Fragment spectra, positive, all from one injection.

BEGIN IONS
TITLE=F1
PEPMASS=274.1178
85.029 9
91.052 7 C7H7+ benzyl/tropylium
110.070 47 C5H8N3+ histidine immonium
111.068 5
156.076 52 C6H10N3O2+ from *NC(Cc1cnc[nH]1)C(=O)O
210.044 4
216.110 3 C12H14N3O+ (loss of C2H2O2)
228.111 12 C13H14N3O+ (loss of CH2O2)
256.106 8 C14H14N3O2+ (loss of H2O)
274.117 100 precursor
END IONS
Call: Likely O=C(Cc1ccccc1)NC(Cc1cnc[nH]1)C(=O)O (C14H15N3O3, [M+H]+). Likely class: Carboxylic acids and derivatives. Confidence 0.75. Retention time: 1.2 min.
Possible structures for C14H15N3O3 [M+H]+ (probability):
O=C(Cc1ccccc1)NC(Cc1cnc[nH]1)C(=O)O 0.75
NC(Cc1cnc[nH]1)C(=O)OC(=O)Cc1ccccc1 0.06
not listed 0.19

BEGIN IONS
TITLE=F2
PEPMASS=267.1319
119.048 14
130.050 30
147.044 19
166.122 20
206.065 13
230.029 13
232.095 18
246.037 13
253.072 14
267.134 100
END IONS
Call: Ion formula probably C13H19N2O4+. A better scan would help confirm this. Retention time: 1.2 min.

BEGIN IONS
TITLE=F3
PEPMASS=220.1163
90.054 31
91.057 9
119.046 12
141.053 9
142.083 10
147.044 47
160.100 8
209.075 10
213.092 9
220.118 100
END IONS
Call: Composition C9H18NO5+; not identified further. A better scan would help confirm this. Retention time: 1.1 min.

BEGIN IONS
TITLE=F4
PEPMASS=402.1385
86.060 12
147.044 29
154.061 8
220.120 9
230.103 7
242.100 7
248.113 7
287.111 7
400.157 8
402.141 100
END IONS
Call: By mass alone: 86.060 C4H8NO+. Retention time: 1.2 min.

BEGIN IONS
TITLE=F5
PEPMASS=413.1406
136.060 63
137.062 7
147.043 5 C9H7O2+
162.040 56
163.042 7
177.055 5
281.097 100 C10H13N6O4+ from *n1cnc2c(NC(=O)NC(C(=O)O)C(C)O)ncnc21
282.097 11
411.126 5
413.139 5 precursor
END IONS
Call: Likely N6-Threonylcarbamoyladenosine, CC(O)C(NC(=O)Nc1ncnc2c1ncn2C1OC(CO)C(O)C1O)C(=O)O (C15H20N6O8, [M+H]+). Likely class: Purine nucleosides. Confidence 0.73. Retention time: 1.5 min.
Possible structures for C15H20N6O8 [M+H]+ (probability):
N6-Threonylcarbamoyladenosine, CC(O)C(NC(=O)Nc1ncnc2c1ncn2C1OC(CO)C(O)C1O)C(=O)O 0.73
not listed 0.27

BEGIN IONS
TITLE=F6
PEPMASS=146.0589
91.054 3 C7H7+ (loss of C2HNO)
99.079 1
117.055 2
118.064 34 C8H8N+ (loss of CO)
119.068 6
146.059 100 precursor
END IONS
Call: Composition C9H8NO+; not identified further. A better scan would help confirm this. Confidence 0.93. Retention time: 1.3 min.

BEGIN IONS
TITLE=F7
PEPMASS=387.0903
134.034 5
145.026 18 C9H5O2+
146.025 5
147.042 7 C9H7O2+
177.054 100 C10H9O3+
178.056 8
191.036 4
249.073 21 C13H13O5+
267.088 8
303.067 8 C12H15O9+ (loss of C4H4O2)
END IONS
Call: Likely formula C16H18O11 ([M+H]+, ion C16H19O11+). A better scan would help confirm this. Confidence 0.92. Retention time: 1.5 min.
Possible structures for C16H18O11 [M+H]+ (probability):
O-Feruloylgalactaric acid, COc1cc(C=CC(=O)OC(C(=O)O)C(O)C(O)C(O)C(=O)O)ccc1O 0.26
not listed 0.74

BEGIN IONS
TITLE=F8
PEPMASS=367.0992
147.043 5 C9H7O2+
152.827 4
159.037 7
161.059 4 C10H9O2+
165.057 6
177.053 6 C10H9O3+
187.036 58 C9H8NaO3+
203.055 11 C8H11O6+
365.136 4
367.098 100 precursor
END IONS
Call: Ion formula probably C15H20NaO9+. Confidence 0.58. Retention time: 1.5 min.

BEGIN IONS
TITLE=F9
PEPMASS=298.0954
105.033 14 C7H5O+
136.061 100 C5H6N5+ protonated adenine
137.061 5
298.094 37 precursor
END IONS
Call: Likely 5'-methylthioadenosine, CSCC1OC(n2cnc3c(N)ncnc32)C(O)C1O (C11H15N5O3S, [M+H]+). Confidence 0.77. Retention time: 1.4 min.
Possible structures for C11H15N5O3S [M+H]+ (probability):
5'-methylthioadenosine, CSCC1OC(n2cnc3c(N)ncnc32)C(O)C1O 0.77
not listed 0.23

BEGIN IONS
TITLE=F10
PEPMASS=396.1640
109.030 6
147.042 11 C9H7O2+
175.060 7
190.085 22 C11H12NO2+
216.101 7 C13H14NO2+
217.157 7 C15H21O+
234.111 100 C13H16NO3+
235.113 8
303.097 6
396.166 59 precursor
END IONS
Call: Ion formula probably C19H26NO8+. A better scan would help confirm this. Confidence 0.79. Retention time: 1.4 min.

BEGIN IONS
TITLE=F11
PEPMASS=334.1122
121.028 16 C7H5O2+
137.023 23 C7H5O3+
145.021 6
149.003 7
149.059 27 C9H9O2+
155.032 100 C7H7O4+
156.038 7
229.058 6
240.079 7
308.892 6
END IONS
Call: Composition C13H20NO9+; not identified further. A better scan would help confirm this. Confidence 0.91. Retention time: 1.1 min.

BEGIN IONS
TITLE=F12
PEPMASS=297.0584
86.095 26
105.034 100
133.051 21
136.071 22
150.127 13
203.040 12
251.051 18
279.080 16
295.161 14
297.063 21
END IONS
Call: Losses from the precursor: CH2O2 to 251.051. By mass alone: 86.095 C5H12N+. Retention time: 1.4 min.

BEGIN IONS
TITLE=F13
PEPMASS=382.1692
90.054 8 C3H8NO2+
147.044 5 C9H7O2+
184.096 6 C9H14NO3+
202.107 13 C9H16NO4+
220.116 100 C9H18NO5+
221.120 4
279.080 7
338.150 13
362.258 8
380.066 6
END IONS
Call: [M+H]+ of C15H27NO10; a weak lead is CC(C)(COC1OC(CO)C(O)C(O)C1O)C(O)C(=O)NCCC(=O)O or something close to it. Likely class: Fatty Acyls. A better scan would help confirm this. Confidence 0.52. Retention time: 1.3 min.
Possible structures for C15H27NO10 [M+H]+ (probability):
CC(C)(COC1OC(CO)C(O)C(O)C1O)C(O)C(=O)NCCC(=O)O 0.21
not listed 0.79

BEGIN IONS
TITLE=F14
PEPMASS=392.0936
121.029 2 C7H5O2+
127.033 3
146.116 4
147.040 2 C7H8NaO2+
203.053 6
230.041 32 C10H9NNaO4+
290.157 3
308.144 4
308.167 6
392.093 100 precursor
END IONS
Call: Likely formula C16H19NO9 ([M+Na]+, ion C16H19NNaO9+). A better scan would help confirm this. Confidence 0.91. Retention time: 1.1 min.
Possible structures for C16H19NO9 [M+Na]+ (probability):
O=C(O)CC1(OC2OC(CO)C(O)C(O)C2O)C(=O)Nc2ccccc21 0.15
not listed 0.85

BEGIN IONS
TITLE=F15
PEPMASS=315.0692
105.033 100 C7H5O+
122.029 13
123.045 11
149.060 47
153.053 24
195.066 25 C11H7N4+
198.992 10
209.026 11
233.021 10
297.060 11 C14H9N4O4+ (loss of H2O)
END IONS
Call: Ion formula probably C14H11N4O5+. A better scan would help confirm this. Confidence 0.74. Retention time: 1.2 min.

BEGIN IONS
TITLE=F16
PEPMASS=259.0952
161.053 4
177.055 4 C10H9O3+ (loss of C5H6O)
189.054 5 C11H9O3+ (loss of C4H6O)
205.048 4 C11H9O4+ (loss of C4H6)
217.049 10 C12H9O4+ (loss of C3H6)
227.070 4 C14H11O3+ (loss of CH4O)
229.048 17 C13H9O4+ (loss of C2H6)
234.952 4
252.947 3
259.095 100 precursor
END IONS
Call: Ion formula probably C15H15O4+. Confidence 0.87. Retention time: 1.0 min.

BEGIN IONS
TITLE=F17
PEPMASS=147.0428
91.052 2 C7H7+ (loss of C2O2)
92.058 1
117.056 1
119.047 20 C8H7O+ (loss of CO)
120.054 2
123.001 2
128.048 5
129.050 2
130.092 2
147.042 100 precursor
END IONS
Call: Composition C9H7O2+; not identified further. A better scan would help confirm this. Confidence 0.92. Retention time: 1.1 min.

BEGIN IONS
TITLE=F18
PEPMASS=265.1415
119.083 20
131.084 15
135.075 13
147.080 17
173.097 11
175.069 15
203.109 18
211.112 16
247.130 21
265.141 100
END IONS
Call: Ion formula probably C15H21O4+. Retention time: 1.5 min.

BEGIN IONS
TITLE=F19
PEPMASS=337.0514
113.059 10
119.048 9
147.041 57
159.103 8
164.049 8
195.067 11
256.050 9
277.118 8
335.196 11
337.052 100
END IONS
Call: Ion formula probably C13H14NaO9+. Another ion of the same compound would help confirm this. Retention time: 1.4 min.

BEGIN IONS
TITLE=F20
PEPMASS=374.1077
86.095 8
127.036 8
147.043 100 C9H7O2+
148.044 12
175.025 6
191.032 9 C10H7O4+
237.039 6 C11H9O6+
327.171 9
338.164 7
357.078 6 C15H17O10+ (loss of NH3)
END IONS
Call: [M+NH4]+ of C15H16O10; probably Coumaroyl + C6H9O8, O=C(C=Cc1ccc(O)cc1)OC(C(=O)O)C(O)C(O)C(O)C(=O)O or a near isomer. A better scan would help confirm this. Confidence 0.70. Retention time: 1.2 min.
Possible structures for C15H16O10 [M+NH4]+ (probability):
Coumaroyl + C6H9O8, O=C(C=Cc1ccc(O)cc1)OC(C(=O)O)C(O)C(O)C(O)C(=O)O 0.41
O=C(C=Cc1ccc(OC(=O)C(O)CO)cc1)OOC(=O)C(O)CO 0.03
not listed 0.56

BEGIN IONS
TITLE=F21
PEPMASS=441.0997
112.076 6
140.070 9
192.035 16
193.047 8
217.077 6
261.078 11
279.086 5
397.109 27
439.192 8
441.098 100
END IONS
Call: Ion formula probably C17H22NaO12+. A better scan would help confirm this. Retention time: 1.4 min.

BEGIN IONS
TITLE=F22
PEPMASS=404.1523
146.061 12
147.042 43 C9H7O2+
154.049 15 C7H8NO3+
188.070 81 C11H10NO2+
200.092 18
204.075 12 C10H10N3O2+
268.087 12 C9H15N3NaO5+
304.086 13 C12H15N3NaO5+
343.045 13
404.155 100 precursor
END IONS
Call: [M+Na]+ of C16H23N5O6; a weak lead is Zeatin-o-glucoside, CC(=CCNc1ncnc2nc[nH]c12)COC1OC(CO)C(O)C(O)C1O or something close to it. Another ion of the same compound would help confirm this. Confidence 0.57. Retention time: 1.3 min.

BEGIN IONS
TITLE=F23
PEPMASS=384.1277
145.025 5
165.051 8
177.052 23 C10H9O3+
207.051 70
222.073 100 C11H12NO4+
223.080 5 C8H15O7+
382.160 4
382.275 6
384.128 94 precursor
END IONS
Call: Likely formula C17H21NO9 ([M+H]+, ion C17H22NO9+). Confidence 0.81. Retention time: 1.4 min.

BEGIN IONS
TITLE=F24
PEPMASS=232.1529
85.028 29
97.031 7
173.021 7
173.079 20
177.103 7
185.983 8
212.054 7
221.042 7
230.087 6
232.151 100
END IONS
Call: Composition C11H22NO4+; not identified further. A better scan would help confirm this. Retention time: 1.1 min.

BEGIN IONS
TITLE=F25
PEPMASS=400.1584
121.063 51 C8H9O+
127.038 5 C6H7O3+
152.105 25 C9H14NO+
164.072 5
169.062 5 C12H9O+
231.051 6
239.108 6
268.070 8
268.104 5
400.157 100 precursor
END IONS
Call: Likely formula C18H25NO9 ([M+H]+, ion C18H26NO9+). A better scan would help confirm this. Confidence 0.92. Retention time: 1.2 min.
Possible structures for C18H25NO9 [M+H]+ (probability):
CNCCc1ccc(OC2OC(COC(=O)CC(=O)O)C(O)C(O)C2O)cc1 (in silico) 0.20
not listed 0.80

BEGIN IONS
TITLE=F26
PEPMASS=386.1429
121.063 75 C8H9O+
122.066 11
128.049 9 C9H6N+
138.093 13
146.058 58 C9H8NO+
190.045 21
205.063 5 C15H9O+
208.060 30 C10H10NO4+
231.045 6
386.143 100 precursor
END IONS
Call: Likely formula C17H23NO9 ([M+H]+, ion C17H24NO9+). A better scan would help confirm this. Confidence 0.89. Retention time: 1.1 min.
Possible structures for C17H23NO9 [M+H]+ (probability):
NCCc1ccc(OC2OC(COC(=O)CC(=O)O)C(O)C(O)C2O)cc1 (in silico) 0.18
not listed 0.82

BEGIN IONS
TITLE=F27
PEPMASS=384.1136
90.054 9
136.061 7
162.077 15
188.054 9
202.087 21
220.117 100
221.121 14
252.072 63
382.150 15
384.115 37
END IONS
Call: Composition C14H18N5O8+; not identified further. Retention time: 1.2 min.

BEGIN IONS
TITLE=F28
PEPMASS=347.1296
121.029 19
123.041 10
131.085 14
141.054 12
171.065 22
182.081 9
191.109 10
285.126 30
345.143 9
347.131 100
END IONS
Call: By mass alone: 131.085 C10H11+. Retention time: 1.2 min.

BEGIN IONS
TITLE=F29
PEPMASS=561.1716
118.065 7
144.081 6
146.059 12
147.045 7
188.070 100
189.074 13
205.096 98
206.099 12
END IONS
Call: By mass alone: 144.081 C10H10N+, 118.065 C8H8N+. Candidate ion formulas, none certain: C26H29N2O12+ (82% of fragment height). Retention time: 1.3 min.

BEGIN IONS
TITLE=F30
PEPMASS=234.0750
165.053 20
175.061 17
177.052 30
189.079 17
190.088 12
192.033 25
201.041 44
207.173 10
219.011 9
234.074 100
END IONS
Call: Composition C12H12NO4+; not identified further. A better scan would help confirm this. Retention time: 1.5 min.

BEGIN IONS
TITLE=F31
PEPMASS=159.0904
97.013 2
106.990 2
115.053 2 C9H7+ (loss of CH4N2)
117.059 4
117.929 2
125.002 3
130.063 8 C9H8N+ (loss of CH3N)
132.079 28 C9H10N+ (loss of HCN)
142.065 4 C10H8N+ (loss of NH3)
159.091 100 precursor
END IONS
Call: Likely formula C10H10N2 ([M+H]+, ion C10H11N2+). A better scan would help confirm this. Confidence 0.84. Retention time: 1.3 min.
Possible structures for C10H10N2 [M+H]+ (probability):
1,2,3,4-tetrahydropyrrolo[2,3-b]indole, c1ccc2c3c([nH]c2c1)NCC3 0.32
3-(aziridin-2-yl)-1H-indole, c1ccc2c(C3CN3)c[nH]c2c1 0.08
2-(1H-indol-3-yl)ethanimine, N=CCc1c[nH]c2ccccc12 0.05
not listed 0.55

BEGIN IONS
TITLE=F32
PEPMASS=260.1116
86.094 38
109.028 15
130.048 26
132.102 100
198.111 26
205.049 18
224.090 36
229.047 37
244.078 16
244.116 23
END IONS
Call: Losses from the precursor: 2 H2O to 224.090. Retention time: 1.4 min.

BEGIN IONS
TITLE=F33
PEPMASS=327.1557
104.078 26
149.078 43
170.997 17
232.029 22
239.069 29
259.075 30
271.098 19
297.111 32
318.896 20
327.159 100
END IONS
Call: Ion formula probably C20H23O4+. A better scan would help confirm this. Some main peaks are unassigned, so the spectrum may be mixed. Retention time: 1.0 min.

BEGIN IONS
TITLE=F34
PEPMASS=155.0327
111.042 5
131.978 3
137.021 72 C7H5O3+ (loss of H2O)
138.024 4
142.983 6
155.032 100 precursor
END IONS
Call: Likely formula C7H6O4 ([M+H]+, ion C7H7O4+). A better scan would help confirm this. Confidence 0.88. Retention time: 1.1 min.
Possible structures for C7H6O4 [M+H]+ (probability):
2,5-dihydroxybenzoic acid, O=C(O)c1cc(O)ccc1O 0.07
2,3-Dihydroxybenzoic acid, O=C(O)c1cccc(O)c1O 0.07
2,4-Dihydroxybenzoic acid, O=C(O)c1ccc(O)cc1O 0.05
not listed 0.81

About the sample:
Sample origin: Citrus sinensis
Instrument: maXis 4G
Study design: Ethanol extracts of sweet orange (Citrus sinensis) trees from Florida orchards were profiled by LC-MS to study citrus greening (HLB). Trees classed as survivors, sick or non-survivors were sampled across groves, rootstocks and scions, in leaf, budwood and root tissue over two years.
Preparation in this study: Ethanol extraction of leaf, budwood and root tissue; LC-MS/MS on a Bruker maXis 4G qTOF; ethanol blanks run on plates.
Setting: orchard grove
Disease rating: 3
Material: Budwood
Genotype: rootstock Swingle
Strain: Valencia scion
Extract: ethanol
Title: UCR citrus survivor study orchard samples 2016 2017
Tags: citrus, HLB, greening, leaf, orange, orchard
